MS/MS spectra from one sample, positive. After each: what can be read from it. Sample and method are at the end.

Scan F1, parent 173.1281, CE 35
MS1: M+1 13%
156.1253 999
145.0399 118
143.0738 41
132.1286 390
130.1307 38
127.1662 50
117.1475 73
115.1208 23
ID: The ion is C8H17N2O2+. A better scan would help confirm this. RT = 12.1 min

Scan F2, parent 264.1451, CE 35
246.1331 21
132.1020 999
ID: Best ion formula, uncertain: C11H22NO6+. RT = 12.2 min.
Peak formulas, by exact mass: 132.1020: C6H14NO2+

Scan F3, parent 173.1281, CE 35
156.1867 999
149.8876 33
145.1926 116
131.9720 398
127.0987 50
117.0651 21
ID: The ion is C8H17N2O2+. A better scan would help confirm this. Much of the strong signal is not assigned to this ion. RT = 11.6 min

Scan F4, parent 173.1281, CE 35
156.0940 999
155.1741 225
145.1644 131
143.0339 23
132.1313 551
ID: Best ion formula, uncertain: C8H17N2O2+. A better scan would help confirm this. Much of the strong signal is not assigned to this ion. RT = 11.7 min

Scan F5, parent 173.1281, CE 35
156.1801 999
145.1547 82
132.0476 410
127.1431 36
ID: The ion is C8H17N2O2+. A better scan would help confirm this. Much of the strong signal is not assigned to this ion. RT = 12.0 min

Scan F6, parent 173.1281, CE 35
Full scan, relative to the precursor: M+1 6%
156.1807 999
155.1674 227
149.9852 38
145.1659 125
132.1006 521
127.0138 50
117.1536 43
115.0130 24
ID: Best ion formula, uncertain: C8H17N2O2+. A better scan would help confirm this. Much of the strong signal is not assigned to this ion. RT = 11.6 min

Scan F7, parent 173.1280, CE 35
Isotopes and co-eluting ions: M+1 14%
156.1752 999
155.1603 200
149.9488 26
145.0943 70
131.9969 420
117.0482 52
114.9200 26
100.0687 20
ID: The ion is C8H17N2O2+. A better scan would help confirm this. Much of the strong signal is not assigned to this ion. RT = 12.0 min

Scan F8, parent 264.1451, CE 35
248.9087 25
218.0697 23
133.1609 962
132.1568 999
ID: Best ion formula, uncertain: C11H22NO6+. A better scan would help confirm this. Much of the strong signal is not assigned to this ion. RT = 12.1 min

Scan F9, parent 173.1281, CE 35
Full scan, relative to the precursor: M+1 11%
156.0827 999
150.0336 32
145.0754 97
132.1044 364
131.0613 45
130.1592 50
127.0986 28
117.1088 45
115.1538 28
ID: The ion is C8H17N2O2+. A better scan would help confirm this. Much of the strong signal is not assigned to this ion. RT = 12.1 min

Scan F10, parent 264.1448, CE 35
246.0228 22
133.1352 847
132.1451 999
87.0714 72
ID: Best ion formula, uncertain: C11H22NO6+. A better scan would help confirm this. Much of the strong signal is not assigned to this ion. RT = 12.2 min

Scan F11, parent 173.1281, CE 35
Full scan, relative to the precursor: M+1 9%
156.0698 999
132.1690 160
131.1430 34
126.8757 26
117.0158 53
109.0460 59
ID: Best ion formula, uncertain: C8H17N2O2+. A better scan would help confirm this. Much of the strong signal is not assigned to this ion. RT = 12.2 min

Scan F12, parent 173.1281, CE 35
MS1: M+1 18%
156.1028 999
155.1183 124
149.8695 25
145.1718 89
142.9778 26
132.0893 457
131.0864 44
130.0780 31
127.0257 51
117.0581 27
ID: Best ion formula, uncertain: C8H17N2O2+. RT = 11.8 min.
Peak formulas, by exact mass: 156.1028: C8H14NO2+ | 155.1183: C8H15N2O+

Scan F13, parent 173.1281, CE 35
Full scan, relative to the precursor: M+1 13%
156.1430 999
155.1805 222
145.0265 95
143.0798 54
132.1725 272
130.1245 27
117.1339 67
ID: The ion is C8H17N2O2+. A better scan would help confirm this. Much of the strong signal is not assigned to this ion. RT = 12.1 min

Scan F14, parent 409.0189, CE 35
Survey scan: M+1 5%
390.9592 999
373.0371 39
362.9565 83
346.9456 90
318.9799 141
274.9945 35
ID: Reads as inorganic or metal-containing ion. RT = 10.4 min

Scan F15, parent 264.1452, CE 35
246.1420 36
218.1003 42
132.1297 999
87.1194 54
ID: Best ion formula, uncertain: C11H22NO6+. A better scan would help confirm this. Much of the strong signal is not assigned to this ion. RT = 12.2 min

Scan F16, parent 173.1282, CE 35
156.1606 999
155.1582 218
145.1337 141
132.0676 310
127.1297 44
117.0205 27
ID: The ion is C8H17N2O2+. A better scan would help confirm this. Much of the strong signal is not assigned to this ion. RT = 11.5 min

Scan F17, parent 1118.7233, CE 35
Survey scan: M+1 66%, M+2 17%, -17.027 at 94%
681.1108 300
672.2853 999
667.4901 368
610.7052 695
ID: Best ion formula, uncertain: C60H96N9O11+. Another ion of the same compound would help confirm this. RT = 11.3 min

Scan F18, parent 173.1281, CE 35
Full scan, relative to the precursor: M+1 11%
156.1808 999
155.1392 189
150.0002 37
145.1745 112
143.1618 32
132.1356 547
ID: Best ion formula, uncertain: C8H17N2O2+. A better scan would help confirm this. Much of the strong signal is not assigned to this ion. RT = 11.8 min

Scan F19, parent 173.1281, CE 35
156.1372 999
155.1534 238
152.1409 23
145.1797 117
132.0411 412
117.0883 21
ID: Best ion formula, uncertain: C8H17N2O2+. A better scan would help confirm this. Much of the strong signal is not assigned to this ion. RT = 11.6 min

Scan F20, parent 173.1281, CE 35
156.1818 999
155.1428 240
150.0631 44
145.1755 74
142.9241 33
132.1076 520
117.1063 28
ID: Best ion formula, uncertain: C8H17N2O2+. A better scan would help confirm this. Much of the strong signal is not assigned to this ion. RT = 11.9 min

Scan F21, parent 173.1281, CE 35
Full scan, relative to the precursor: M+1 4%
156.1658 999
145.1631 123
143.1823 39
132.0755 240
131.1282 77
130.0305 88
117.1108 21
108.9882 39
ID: Best ion formula, uncertain: C8H17N2O2+. A better scan would help confirm this. Much of the strong signal is not assigned to this ion. RT = 12.2 min

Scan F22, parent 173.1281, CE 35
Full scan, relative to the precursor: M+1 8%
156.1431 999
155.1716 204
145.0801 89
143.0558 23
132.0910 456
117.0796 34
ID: Best ion formula, uncertain: C8H17N2O2+. A better scan would help confirm this. Much of the strong signal is not assigned to this ion. RT = 11.7 min

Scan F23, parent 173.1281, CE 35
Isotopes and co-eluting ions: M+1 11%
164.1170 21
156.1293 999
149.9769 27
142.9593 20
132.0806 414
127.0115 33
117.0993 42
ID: The ion is C8H17N2O2+. A better scan would help confirm this. Much of the strong signal is not assigned to this ion. RT = 12.0 min

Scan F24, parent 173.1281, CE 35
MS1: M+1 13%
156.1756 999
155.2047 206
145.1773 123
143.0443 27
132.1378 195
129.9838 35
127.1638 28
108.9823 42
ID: Best ion formula, uncertain: C8H17N2O2+. A better scan would help confirm this. Much of the strong signal is not assigned to this ion. RT = 12.2 min

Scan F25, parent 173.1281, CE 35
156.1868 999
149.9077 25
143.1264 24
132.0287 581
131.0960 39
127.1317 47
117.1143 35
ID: Best ion formula, uncertain: C8H17N2O2+. A better scan would help confirm this. Much of the strong signal is not assigned to this ion. RT = 11.8 min

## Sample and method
Species named by the depositors: Brassica oleracea var. capitata
Mass spectrometer: LTQ-FT (Thermo Fisher Scientific)
Sample metadata: tissue: leaf; organism: Brassica oleracea var. capitata; cultivar: K7-705
Study: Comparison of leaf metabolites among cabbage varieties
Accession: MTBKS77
